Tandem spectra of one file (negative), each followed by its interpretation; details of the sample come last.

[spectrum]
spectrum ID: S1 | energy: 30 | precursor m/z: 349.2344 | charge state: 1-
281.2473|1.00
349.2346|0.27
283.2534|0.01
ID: C19H34NaO4-; most likely C19H36O4 as [M+Na-2H]-. No structure assigned. Another ion of the same compound would help confirm this. Confidence 0.71. tR 2.5 min.
Peaks:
  349.2346 = C19H34NaO4- (precursor)
  281.2473 = C18H33O2- loss of CHNaO2

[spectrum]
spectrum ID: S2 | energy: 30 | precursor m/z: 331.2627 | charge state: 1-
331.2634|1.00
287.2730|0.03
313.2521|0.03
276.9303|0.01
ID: C22H35O2-; most likely C22H36O2 as [M-H]-. No structure assigned. Class: Fatty Acyls. A better scan would help confirm this. Confidence 0.90. tR 2.5 min.
Peaks:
  331.2634 = C22H35O2- (precursor)
  313.2521 = C22H33O- loss of H2O
  287.2730 = C21H35- loss of CO2

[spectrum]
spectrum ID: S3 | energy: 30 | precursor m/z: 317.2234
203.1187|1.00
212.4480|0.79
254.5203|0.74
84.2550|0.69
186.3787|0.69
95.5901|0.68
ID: Tentative composition C18H34ClO2-. Another ion of the same compound would help confirm this. Some main peaks are unassigned, so the spectrum may be mixed. tR 2.5 min.

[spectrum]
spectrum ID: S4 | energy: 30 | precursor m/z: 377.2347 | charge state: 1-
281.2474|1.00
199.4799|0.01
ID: Tentative composition C19H37O5S-. A better scan would help confirm this. Confidence 0.77. tR 2.5 min.
Possible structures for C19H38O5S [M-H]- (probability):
  1-methoxy-1-oxooctadecane-2-sulfonic acid, CCCCCCCCCCCCCCCCC(C(=O)OC)S(=O)(=O)O: 0.15
  18-methoxy-18-oxooctadecane-9-sulfonic acid, CCCCCCCCC(CCCCCCCCC(=O)OC)S(=O)(=O)O: 0.04
  not listed: 0.81
Peaks:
  281.2474 = C18H33O2- loss of CH4O3S

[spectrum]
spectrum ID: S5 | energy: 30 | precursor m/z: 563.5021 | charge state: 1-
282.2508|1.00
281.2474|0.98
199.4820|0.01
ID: The ion is C36H67O4-. Some main peaks are unassigned, so the spectrum may be mixed. tR 2.5 min.

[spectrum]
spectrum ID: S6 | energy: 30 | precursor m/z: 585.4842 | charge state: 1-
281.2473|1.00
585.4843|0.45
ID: [M+Na-2H]- of C36H68O4; probably FAHFA 36:1, CCCCCCCCC=CCCCCCCCC(=O)OC(CCCCCCCCC)CCCCCCCC(=O)O or a near isomer. Another ion of the same compound would help confirm this. Confidence 0.80. tR 2.6 min.
Peaks:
  585.4843 = C36H66NaO4- (precursor)
  281.2473 = C18H33O2-

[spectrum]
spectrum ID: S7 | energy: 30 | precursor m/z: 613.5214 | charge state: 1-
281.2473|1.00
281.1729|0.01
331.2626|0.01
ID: Tentative composition C37H71O6-. tR 2.6 min.

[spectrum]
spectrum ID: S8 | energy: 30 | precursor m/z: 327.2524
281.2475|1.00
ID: The ion is C19H35O4-. A better scan would help confirm this. Confidence 0.98. tR 2.6 min.
Peaks:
  281.2475 = C18H33O2- loss of CH2O2

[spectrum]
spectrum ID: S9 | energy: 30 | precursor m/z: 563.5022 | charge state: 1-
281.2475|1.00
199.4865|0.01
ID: The ion is C36H67O4-. Another ion of the same compound would help confirm this. Confidence 0.98. tR 2.6 min.
Peaks:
  281.2475 = C18H33O2-

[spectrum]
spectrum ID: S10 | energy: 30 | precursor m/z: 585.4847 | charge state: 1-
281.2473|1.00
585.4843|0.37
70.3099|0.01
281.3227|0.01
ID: [M+Na-2H]- of C36H68O4; probably FAHFA 36:1, CCCCCCCCC=CCCCCCCCC(=O)OC(CCCCCCCCC)CCCCCCCC(=O)O or a near isomer. Another ion of the same compound would help confirm this. Confidence 0.73. tR 2.6 min.
Peaks:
  585.4843 = C36H66NaO4- (precursor)
  281.2473 = C18H33O2-

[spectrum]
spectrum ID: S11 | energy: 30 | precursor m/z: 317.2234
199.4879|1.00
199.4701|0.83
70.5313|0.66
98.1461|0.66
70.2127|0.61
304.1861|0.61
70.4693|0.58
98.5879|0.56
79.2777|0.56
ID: Tentative composition C18H34ClO2-. Another ion of the same compound would help confirm this. Some main peaks are unassigned, so the spectrum may be mixed. tR 2.6 min.

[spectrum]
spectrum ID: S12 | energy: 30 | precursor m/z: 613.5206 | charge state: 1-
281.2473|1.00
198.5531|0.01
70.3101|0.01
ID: Tentative composition C37H71O6-. The selected precursor is its M+2 isotope peak. Confidence 0.56. tR 2.6 min.

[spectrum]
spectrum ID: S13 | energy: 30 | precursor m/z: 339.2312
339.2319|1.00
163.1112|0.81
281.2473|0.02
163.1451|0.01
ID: [M-H]- of C23H32O2; a weak lead is 2,2`-Methylenebis(6-tert-butyl-p-cresol), Cc1cc(Cc2cc(C)cc(C(C)(C)C)c2O)c(O)c(C(C)(C)C)c1 or something close to it. A better scan would help confirm this. Confidence 0.54. tR 2.6 min.
Possible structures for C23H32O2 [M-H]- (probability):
  2,2`-Methylenebis(6-tert-butyl-p-cresol), Cc1cc(Cc2cc(C)cc(C(C)(C)C)c2O)c(O)c(C(C)(C)C)c1: 0.37
  not listed: 0.63
Peaks:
  339.2319 = C23H31O2- (precursor)
  163.1112 = C11H15O-

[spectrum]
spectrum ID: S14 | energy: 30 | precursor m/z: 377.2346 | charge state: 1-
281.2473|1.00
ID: Tentative composition C19H37O5S-. A better scan would help confirm this. Confidence 0.77. tR 2.6 min.
Possible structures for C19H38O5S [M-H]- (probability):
  1-methoxy-1-oxooctadecane-2-sulfonic acid, CCCCCCCCCCCCCCCCC(C(=O)OC)S(=O)(=O)O: 0.15
  18-methoxy-18-oxooctadecane-9-sulfonic acid, CCCCCCCCC(CCCCCCCCC(=O)OC)S(=O)(=O)O: 0.04
  not listed: 0.81
Peaks:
  281.2473 = C18H33O2- loss of CH4O3S

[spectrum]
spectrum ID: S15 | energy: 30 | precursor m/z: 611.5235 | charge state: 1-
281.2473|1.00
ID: Tentative composition C37H71O6-. tR 2.6 min.
Peaks:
  281.2473 = C18H33O2-

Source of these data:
Organism: Homo sapiens
MS platform: Thermo Q Exactive Plus Orbitrap
Preparation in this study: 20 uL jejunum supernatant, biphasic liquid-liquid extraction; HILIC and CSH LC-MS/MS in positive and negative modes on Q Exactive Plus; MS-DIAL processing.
Time: time point 10
Material: jejunum lumen supernatant
Method: CSH, negative mode
Run details: factor: Time point 10
Title: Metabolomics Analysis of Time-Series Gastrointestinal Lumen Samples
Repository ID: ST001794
